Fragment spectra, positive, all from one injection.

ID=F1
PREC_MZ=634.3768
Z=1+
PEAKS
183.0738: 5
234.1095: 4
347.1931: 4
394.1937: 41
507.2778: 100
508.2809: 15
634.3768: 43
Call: Best ion formula, uncertain: C30H53N5NaO8+. RT = 256 s.
Peaks: 634.3768 C30H53N5NaO8+ (precursor) | 507.2778 C23H40N4NaO7+ loss of C7H13NO | 234.1095 C11H17NNaO3+ | 183.0738 C6H12N2NaO3+

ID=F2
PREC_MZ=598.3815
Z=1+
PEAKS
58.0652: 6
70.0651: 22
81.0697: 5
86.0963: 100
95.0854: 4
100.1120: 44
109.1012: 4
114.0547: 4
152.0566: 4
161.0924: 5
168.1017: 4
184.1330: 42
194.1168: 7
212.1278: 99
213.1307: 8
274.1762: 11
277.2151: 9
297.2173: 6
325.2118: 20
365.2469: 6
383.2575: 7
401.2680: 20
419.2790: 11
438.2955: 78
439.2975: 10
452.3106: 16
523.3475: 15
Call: Best ion formula, uncertain: C29H52N5O8+. A better scan would help confirm this. RT = 261 s.
Peaks: 523.3475 C27H47N4O6+ loss of C2H5NO2 | 452.3106 C24H42N3O5+ loss of C5H10N2O3 | 438.2955 C23H40N3O5+ loss of C6H12N2O3 | 401.2680 C25H37O4+ loss of C4H15N5O4 | 325.2118 C17H29N2O4+ | 297.2173 C16H29N2O3+ | 277.2151 C18H29O2+ | 274.1762 C12H24N3O4+ | 212.1278 C11H18NO3+ | 194.1168 C11H16NO2+ | 184.1330 C10H18NO2+ | 168.1017 C9H14NO2+ | 161.0924 C6H13N2O3+ | 152.0566 C5H6N5O+ | 114.0547 C5H8NO2+ | 109.1012 C8H13+ | 100.1120 C6H14N+ | 95.0854 C7H11+ | 86.0963 C5H12N+ | 81.0697 C6H9+ | 70.0651 C4H8N+ | 58.0652 C3H8N+

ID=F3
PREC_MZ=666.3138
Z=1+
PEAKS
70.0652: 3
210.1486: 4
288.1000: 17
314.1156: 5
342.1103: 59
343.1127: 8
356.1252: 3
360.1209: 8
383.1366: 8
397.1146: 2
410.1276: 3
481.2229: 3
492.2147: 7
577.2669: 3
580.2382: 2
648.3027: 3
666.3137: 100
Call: Ranked ion formulas (unconfirmed): C37H45N3NaO7+ (93% of fragment height). RT = 264 s

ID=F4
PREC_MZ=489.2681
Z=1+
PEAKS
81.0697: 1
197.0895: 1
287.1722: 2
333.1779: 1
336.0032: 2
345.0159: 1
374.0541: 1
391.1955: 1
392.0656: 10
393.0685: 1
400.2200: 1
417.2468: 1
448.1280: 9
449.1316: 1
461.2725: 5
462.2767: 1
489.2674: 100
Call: Best ion formula, uncertain: C24H41O10+. Another ion of the same compound would help confirm this. RT = 269 s

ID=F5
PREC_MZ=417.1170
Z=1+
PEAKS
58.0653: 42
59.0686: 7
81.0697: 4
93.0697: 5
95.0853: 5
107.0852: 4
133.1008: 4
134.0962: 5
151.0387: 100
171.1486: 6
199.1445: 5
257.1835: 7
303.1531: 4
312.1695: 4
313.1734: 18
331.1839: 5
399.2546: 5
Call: C21H21O9+; most likely C21H20O9 as [M+H]+. No structure assigned. RT = 272 s.
Peaks: 151.0387 C8H7O3+ | 133.1008 C10H13+ | 107.0852 C8H11+ | 95.0853 C7H11+ | 93.0697 C7H9+ | 81.0697 C6H9+

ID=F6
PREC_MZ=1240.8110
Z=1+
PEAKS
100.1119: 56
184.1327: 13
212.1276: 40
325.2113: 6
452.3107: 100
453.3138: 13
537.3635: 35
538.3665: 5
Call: Best ion formula, uncertain: C60H110N11O16+. Another ion of the same compound would help confirm this. RT = 274 s.
Peaks: 452.3107 C24H42N3O5+ | 325.2113 C17H29N2O4+ | 212.1276 C11H18NO3+ | 184.1327 C10H18NO2+ | 100.1119 C6H14N+

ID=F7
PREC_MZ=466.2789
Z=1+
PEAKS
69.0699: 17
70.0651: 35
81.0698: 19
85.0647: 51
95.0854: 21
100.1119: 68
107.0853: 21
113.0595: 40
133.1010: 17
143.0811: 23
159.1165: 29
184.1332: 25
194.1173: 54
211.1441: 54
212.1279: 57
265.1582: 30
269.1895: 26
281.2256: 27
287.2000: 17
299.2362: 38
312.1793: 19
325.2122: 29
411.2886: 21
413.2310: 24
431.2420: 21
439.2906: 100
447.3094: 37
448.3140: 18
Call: Composition C25H40NO7+; not identified further. A better scan would help confirm this. RT = 282 s.
Peaks: 431.2420 C25H35O6+ loss of H2O + NH3 | 413.2310 C25H33O5+ loss of 2 H2O + NH3 | 312.1793 C16H26NO5+ loss of C9H14O2 | 299.2362 C21H31O+ loss of C4H9NO6 | 287.2000 C19H27O2+ loss of C6H13NO5 | 281.2256 C21H29+ loss of C4H11NO7 | 269.1895 C19H25O+ loss of C6H15NO6 | 212.1279 C11H18NO3+ | 194.1173 C11H16NO2+ | 184.1332 C10H18NO2+ | 159.1165 C12H15+ | 133.1010 C10H13+ | 113.0595 C6H9O2+ | 107.0853 C8H11+ | 95.0854 C7H11+ | 85.0647 C5H9O+ | 81.0698 C6H9+ | 69.0699 C5H9+

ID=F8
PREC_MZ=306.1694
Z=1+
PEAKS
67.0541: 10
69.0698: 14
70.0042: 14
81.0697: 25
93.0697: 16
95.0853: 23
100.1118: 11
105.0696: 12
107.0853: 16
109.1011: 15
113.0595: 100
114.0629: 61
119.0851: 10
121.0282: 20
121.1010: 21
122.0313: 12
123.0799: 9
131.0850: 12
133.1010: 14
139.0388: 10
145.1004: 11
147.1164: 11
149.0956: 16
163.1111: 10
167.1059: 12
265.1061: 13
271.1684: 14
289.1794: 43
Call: C17H24NO4+; most likely C17H20O4 as [M+NH4]+. No structure assigned. RT = 292 s.
Peaks: 167.1059 C10H15O2+ loss of C7H9NO2 | 163.1111 C11H15O+ loss of C6H9NO3 | 149.0956 C10H13O+ loss of C7H11NO3 | 147.1164 C11H15+ loss of C6H9NO4 | 145.1004 C11H13+ loss of C6H11NO4 | 139.0388 C7H7O3+ loss of C10H17NO | 133.1010 C10H13+ loss of C7H11NO4 | 131.0850 C10H11+ loss of C7H13NO4 | 123.0799 C8H11O+ loss of C9H13NO3 | 121.1010 C9H13+ loss of C8H11NO4 | 121.0282 C7H5O2+ loss of C10H19NO2 | 119.0851 C9H11+ loss of C8H13NO4 | 113.0595 C6H9O2+ loss of C11H15NO2 | 109.1011 C8H13+ loss of C9H11NO4 | 107.0853 C8H11+ loss of C9H13NO4 | 105.0696 C8H9+ | 95.0853 C7H11+ | 93.0697 C7H9+ | 81.0697 C6H9+ | 69.0698 C5H9+ | 67.0541 C5H7+

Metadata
Source: Alternaria
Acquired on: Q Exactive
Time: 3 weeks
Material: fungal culture extract
Extract: ethyl acetate
Method: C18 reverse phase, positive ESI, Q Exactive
Data set: Chemical and Genetic Fungal Diversity
